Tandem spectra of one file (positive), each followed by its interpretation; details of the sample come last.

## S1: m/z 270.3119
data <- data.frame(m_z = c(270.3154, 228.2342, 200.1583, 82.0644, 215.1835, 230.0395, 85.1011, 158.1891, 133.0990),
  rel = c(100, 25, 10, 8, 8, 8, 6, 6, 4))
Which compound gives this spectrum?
Unassigned. It comes off at 7.2 min.

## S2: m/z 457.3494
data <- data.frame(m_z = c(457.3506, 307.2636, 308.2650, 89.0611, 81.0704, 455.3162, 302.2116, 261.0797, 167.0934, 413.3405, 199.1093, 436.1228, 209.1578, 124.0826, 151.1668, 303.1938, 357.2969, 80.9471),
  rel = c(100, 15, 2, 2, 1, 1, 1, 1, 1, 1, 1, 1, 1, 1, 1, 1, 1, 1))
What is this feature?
Best ion formula, uncertain: C24H50NaO6+. Another ion of the same compound would help confirm this. It comes off at 7.3 min.

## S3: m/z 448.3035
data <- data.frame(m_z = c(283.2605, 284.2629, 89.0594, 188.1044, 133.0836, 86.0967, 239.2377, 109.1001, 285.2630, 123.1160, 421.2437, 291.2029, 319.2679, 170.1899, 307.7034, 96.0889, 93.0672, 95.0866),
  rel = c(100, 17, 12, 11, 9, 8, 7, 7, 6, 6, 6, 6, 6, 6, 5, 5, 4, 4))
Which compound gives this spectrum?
Best ion formula, uncertain: C26H42NO5+. This scan alone may not settle the call. It comes off at 7.4 min.
Assigned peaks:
- 283.2605 C18H35O2+
- 170.1899 C11H24N+
- 123.1160 C9H15+
- 109.1001 C8H13+
- 86.0967 C5H12N+

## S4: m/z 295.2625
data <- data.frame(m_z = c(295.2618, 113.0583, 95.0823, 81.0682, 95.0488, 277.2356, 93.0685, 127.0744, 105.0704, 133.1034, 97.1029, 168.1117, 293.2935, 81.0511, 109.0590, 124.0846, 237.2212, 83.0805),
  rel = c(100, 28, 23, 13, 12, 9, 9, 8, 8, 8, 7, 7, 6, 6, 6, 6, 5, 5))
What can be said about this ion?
Ion formula C19H35O2+; adduct and structure open. It comes off at 7.4 min.

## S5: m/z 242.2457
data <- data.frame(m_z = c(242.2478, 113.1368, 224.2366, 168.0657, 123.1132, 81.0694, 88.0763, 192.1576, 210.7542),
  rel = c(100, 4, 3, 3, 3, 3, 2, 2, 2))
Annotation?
Best ion formula, uncertain: C15H32NO+. This scan alone may not settle the call. It comes off at 7.5 min.

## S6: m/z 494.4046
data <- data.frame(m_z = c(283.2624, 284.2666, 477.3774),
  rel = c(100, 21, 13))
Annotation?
Ion formula C26H56NO7+; adduct and structure open. Some main peaks are unassigned, so the spectrum may be mixed. It comes off at 7.5 min.

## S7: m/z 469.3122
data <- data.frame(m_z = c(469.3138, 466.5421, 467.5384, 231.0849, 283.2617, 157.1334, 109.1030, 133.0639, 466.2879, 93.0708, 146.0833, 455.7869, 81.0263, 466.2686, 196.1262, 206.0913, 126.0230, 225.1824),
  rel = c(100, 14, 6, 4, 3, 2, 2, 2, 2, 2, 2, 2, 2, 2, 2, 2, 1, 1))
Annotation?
Best ion formula, uncertain: C26H45O7+. This scan alone may not settle the call. It comes off at 7.5 min.

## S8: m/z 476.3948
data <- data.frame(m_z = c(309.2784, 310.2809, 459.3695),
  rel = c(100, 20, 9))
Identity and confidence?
Best ion formula, uncertain: C26H54NO6+. This scan alone may not settle the call. Some main peaks are unassigned, so the spectrum may be mixed. It comes off at 7.7 min.

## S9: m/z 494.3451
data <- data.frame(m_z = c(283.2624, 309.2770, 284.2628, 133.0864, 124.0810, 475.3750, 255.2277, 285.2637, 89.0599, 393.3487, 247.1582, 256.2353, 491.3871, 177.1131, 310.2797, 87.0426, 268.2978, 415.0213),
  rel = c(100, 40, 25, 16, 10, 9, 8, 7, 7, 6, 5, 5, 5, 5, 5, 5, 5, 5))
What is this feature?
Best ion formula, uncertain: C28H48NO6+. This scan alone may not settle the call. It comes off at 7.4 min.
Assigned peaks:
- 309.2770 C20H37O2+
- 283.2624 C18H35O2+
- 268.2978 C18H38N+
- 87.0426 C4H7O2+

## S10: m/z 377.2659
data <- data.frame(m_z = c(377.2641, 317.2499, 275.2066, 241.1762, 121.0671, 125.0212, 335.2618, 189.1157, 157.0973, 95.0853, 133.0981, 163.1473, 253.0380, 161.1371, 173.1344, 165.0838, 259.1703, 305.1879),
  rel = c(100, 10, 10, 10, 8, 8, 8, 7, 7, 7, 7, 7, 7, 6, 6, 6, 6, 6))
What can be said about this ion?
Best ion formula, uncertain: C23H37O4+. This scan alone may not settle the call. It comes off at 7.4 min.

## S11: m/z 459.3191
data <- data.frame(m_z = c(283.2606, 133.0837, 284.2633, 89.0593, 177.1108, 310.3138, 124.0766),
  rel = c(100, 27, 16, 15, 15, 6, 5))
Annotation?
Best ion formula, uncertain: C27H43N2O4+. This scan alone may not settle the call. It comes off at 7.3 min.
Assigned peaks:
- 283.2606 C18H35O2+

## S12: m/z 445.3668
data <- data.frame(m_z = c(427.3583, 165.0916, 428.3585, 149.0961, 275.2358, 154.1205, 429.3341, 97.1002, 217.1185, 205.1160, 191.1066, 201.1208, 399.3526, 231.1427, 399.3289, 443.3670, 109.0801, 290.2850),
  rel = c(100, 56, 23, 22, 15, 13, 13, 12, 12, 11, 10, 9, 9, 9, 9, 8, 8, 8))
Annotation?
Ion formula C29H49O3+; adduct and structure open. This scan alone may not settle the call. It comes off at 7.4 min.

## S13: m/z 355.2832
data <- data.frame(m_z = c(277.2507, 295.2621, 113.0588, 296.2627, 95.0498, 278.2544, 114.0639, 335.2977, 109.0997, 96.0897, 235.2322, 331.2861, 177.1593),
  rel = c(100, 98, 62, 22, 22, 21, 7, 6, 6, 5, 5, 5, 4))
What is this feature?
C21H39O4+; most likely C21H38O4 as [M+H]+. No structure assigned. This scan alone may not settle the call. It comes off at 7.4 min.
Chance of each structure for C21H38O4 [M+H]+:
- Methyl acetyl ricinoleate, CCCCCCC(CC=CCCCCCCCC(=O)OC)OC(C)=O 0.05
- 15-(2-methyl-1,3-dioxolan-2-yl)pentadec-9-en-5-yl acetate, CCCCC(CCCC=CCCCCCC1(C)OCCO1)OC(C)=O 0.05
- [(2R,3R,4R)-2-methyl-5-oxo-4-tetradecyloxolan-3-yl] acetate, CCCCCCCCCCCCCCC1C(=O)OC(C)C1OC(C)=O 0.05
- other 0.85
Assigned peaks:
- 295.2621 C19H35O2+ (loss of C2H4O2)
- 277.2507 C19H33O+ (loss of C2H6O3)
- 113.0588 C6H9O2+
- 109.0997 C8H13+

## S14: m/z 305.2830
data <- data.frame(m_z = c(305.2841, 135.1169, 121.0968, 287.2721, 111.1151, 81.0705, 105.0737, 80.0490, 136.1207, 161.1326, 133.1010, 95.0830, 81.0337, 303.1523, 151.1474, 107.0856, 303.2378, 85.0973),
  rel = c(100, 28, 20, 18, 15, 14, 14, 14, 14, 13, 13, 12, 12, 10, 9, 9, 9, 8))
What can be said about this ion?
Tentatively the lipid FOH 21:4 (C21H36O, [M+H]+). It comes off at 7.2 min.

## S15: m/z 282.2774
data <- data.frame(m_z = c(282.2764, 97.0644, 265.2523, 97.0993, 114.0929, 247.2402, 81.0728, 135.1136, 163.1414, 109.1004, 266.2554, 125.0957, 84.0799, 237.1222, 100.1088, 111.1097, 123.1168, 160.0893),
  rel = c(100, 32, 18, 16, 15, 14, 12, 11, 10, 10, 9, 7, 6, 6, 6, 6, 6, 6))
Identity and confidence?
Ion formula C18H36NO+; adduct and structure open. It comes off at 7.2 min.

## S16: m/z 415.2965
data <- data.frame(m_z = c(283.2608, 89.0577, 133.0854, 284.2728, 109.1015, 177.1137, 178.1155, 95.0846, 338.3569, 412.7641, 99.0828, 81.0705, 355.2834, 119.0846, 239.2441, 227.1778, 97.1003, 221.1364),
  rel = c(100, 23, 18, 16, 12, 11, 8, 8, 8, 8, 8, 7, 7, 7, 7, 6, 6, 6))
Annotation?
Fragments with one fitting formula: 119.0846 C9H11+, 109.1015 C8H13+, 97.1003 C7H13+, 95.0846 C7H11+, 81.0705 C6H9+. It comes off at 7.4 min.

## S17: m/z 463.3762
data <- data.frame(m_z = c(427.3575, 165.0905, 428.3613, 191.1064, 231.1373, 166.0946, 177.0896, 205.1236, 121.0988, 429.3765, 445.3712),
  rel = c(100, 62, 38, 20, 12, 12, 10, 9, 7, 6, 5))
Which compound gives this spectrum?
[M+H]+ of C29H50O4; a weak lead is Cc1c(C)c2c(c(C)c1O)CCC(C)(CCCC(C)CCCC(C)(O)CCCC(C)(C)O)O2 or something close to it. It comes off at 7.4 min.
Chance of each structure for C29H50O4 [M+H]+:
- Cc1c(C)c2c(c(C)c1O)CCC(C)(CCCC(C)CCCC(C)(O)CCCC(C)(C)O)O2 0.37
- CC1=C(C)C(=O)C(CCC(C)(O)CCCC(C)CCCC(C)CCCC(C)(C)O)=C(C)C1=O 0.10
- Cc1c(C)c2c(c(C)c1O)CCC(C)(CCCC(C)CC(O)CC(C)CCCC(C)(C)O)O2 0.09
- Cc1c(C)c2c(c(C)c1O)CC(O)C(C)(CCCC(C)CCCC(C)CCCC(C)CO)O2 (in silico) 0.04
- other 0.40
Assigned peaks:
- 427.3575 C29H47O2+ (loss of 2 H2O)
- 231.1373 C15H19O2+
- 191.1064 C12H15O2+
- 177.0896 C11H13O2+
- 165.0905 C10H13O2+

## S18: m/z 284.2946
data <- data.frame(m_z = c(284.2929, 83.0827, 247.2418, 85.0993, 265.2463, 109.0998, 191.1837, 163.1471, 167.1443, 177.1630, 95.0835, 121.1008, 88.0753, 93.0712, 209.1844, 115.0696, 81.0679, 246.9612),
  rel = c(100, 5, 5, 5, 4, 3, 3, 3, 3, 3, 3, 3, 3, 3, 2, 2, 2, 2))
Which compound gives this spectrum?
Best ion formula, uncertain: C18H38NO+. It comes off at 7.7 min.

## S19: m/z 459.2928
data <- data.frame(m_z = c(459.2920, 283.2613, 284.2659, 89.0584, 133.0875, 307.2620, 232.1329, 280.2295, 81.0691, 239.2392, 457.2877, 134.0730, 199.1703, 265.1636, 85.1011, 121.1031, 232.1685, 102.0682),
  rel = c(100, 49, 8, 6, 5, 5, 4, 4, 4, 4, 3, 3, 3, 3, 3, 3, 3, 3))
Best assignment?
Best ion formula, uncertain: C24H43O8+. This scan alone may not settle the call. It comes off at 7.4 min.
Assigned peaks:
- 459.2920 C24H43O8+ (precursor)
- 307.2620 C20H35O2+
- 283.2613 C18H35O2+
- 265.1636 C12H25O6+
- 89.0584 C4H9O2+
- 85.1011 C6H13+
- 81.0691 C6H9+

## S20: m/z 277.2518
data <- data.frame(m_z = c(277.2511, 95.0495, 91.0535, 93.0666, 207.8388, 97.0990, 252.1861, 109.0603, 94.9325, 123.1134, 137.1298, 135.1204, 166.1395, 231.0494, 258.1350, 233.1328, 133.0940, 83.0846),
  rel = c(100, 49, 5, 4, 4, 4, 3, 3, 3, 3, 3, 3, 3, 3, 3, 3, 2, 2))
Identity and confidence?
C19H33O+; most likely C19H32O as [M+H]+. No structure assigned. It comes off at 7.3 min.
Chance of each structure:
- tridecoxybenzene, CCCCCCCCCCCCCOc1ccccc1 as [M+H]+ (in silico) 0.04
- C=CCCCCCCCC(O)C1CC(O)C(CCCCC)O1 as [M+H-2H2O]+ 0.04
- 1-decoxy-4-propan-2-ylbenzene, CCCCCCCCCCOc1ccc(C(C)C)cc1 as [M+H]+ 0.03
- other 0.89
Assigned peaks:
- 277.2511 C19H33O+ (precursor)
- 95.0495 C6H7O+
- 91.0535 C7H7+
- 83.0846 C6H11+

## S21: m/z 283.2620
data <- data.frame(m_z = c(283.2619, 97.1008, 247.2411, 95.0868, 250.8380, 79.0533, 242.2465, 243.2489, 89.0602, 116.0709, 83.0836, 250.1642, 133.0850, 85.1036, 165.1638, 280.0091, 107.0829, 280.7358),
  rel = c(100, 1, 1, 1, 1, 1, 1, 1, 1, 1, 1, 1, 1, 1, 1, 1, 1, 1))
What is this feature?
C18H35O2+; most likely C18H34O2 as [M+H]+. No structure assigned. It comes off at 7.5 min.

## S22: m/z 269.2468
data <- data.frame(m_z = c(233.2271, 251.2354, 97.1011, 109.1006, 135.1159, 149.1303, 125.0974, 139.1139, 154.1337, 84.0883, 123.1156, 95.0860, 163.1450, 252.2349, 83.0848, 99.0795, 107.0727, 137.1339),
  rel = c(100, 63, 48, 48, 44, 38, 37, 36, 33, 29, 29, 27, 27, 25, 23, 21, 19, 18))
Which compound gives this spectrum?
Ion formula C17H33O2+; adduct and structure open. It comes off at 7.4 min.

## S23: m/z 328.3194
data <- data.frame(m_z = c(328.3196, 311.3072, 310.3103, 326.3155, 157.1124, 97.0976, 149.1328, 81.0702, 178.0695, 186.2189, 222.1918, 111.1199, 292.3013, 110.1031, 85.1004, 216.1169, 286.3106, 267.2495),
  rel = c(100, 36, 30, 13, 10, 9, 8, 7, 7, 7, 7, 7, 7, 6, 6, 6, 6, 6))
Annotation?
C20H42NO2+; most likely C20H41NO2 as [M+H]+. No structure assigned. It comes off at 7.4 min.

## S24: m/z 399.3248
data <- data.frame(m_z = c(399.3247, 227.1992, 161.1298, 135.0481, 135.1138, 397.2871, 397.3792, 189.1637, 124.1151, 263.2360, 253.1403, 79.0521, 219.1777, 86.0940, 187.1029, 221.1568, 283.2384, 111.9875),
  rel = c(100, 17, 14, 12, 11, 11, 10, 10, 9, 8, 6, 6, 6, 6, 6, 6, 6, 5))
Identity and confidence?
Best ion formula, uncertain: C27H43O2+. It comes off at 7.2 min.

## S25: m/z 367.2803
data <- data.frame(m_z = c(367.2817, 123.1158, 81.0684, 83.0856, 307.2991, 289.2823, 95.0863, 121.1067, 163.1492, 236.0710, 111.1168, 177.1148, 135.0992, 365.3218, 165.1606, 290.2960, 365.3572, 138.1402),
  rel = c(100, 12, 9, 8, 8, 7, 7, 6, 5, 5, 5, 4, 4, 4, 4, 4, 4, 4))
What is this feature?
Best ion formula, uncertain: C20H40NaO4+. This scan alone may not settle the call. It comes off at 7.6 min.

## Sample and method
Organism or sample type: Homo sapiens
MS platform: maXis
Study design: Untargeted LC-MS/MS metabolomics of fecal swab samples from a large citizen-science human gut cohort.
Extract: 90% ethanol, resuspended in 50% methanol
Clinical group: unhealthy (not otherwise specified)
Material: feces
Dataset: AmericanGut3K dataset
